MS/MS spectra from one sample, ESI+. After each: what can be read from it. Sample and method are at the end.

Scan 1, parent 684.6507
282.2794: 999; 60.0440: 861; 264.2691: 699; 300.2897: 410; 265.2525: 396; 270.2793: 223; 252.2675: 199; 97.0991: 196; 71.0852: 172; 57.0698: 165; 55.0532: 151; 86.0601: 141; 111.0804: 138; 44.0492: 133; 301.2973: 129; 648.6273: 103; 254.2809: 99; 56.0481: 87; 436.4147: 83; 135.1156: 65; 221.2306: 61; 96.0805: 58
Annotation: Ion formula probably C42H86NO5+. This scan alone may not settle the call. tR 680 s.
Fragment ions: 44.0492: C2H6N+; 55.0532: C4H7+; 56.0481: C3H6N+; 57.0698: C4H9+; 60.0440: C2H6NO+; 71.0852: C5H11+; 86.0601: C4H8NO+; 96.0805: C6H10N+; 111.0804: C7H11O+; 135.1156: C10H15+; 252.2675: C17H34N+; 254.2809: C17H36N+; 264.2691: C18H34N+; 265.2525: C18H33O+; 270.2793: C17H36NO+; 282.2794: C18H36NO+; 300.2897: C18H38NO2+; 648.6273: C42H82NO3+ (2 H2O lost)

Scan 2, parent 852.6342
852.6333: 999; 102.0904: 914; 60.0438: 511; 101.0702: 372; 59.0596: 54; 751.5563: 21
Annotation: By mass alone: 101.0702 C4H9N2O+, 60.0438 C2H6NO+, 59.0596 C2H7N2+. tR 679 s.

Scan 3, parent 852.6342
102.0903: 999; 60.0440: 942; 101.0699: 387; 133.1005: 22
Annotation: By mass alone: 101.0699 C4H9N2O+, 60.0440 C2H6NO+. tR 679 s.

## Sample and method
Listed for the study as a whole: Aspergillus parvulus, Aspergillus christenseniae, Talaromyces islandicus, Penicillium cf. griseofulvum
Mass spectrometer: 6545 Q-TOF LC/MS
Dataset: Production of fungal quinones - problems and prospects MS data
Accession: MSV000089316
